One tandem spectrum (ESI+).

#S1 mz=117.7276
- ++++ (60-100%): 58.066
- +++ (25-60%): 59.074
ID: Reads as multiply charged ion. This ion alone may not settle the call. Estimated probability 0.90. The spectrum may be mixed. tR 2.4 min. CE 57.

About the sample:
Instrument: Thermo Q Exactive HF hybrid Orbitrap
Sample: medium: Brain Heart Infusion; run type: medium control; dose: 20 µM; material: bacterial growth medium; factor: Clarithromycin; chromatography: HILIC; ACQUITY UPLC BEH Amide (150 x 2.1mm,1.7um)
Study: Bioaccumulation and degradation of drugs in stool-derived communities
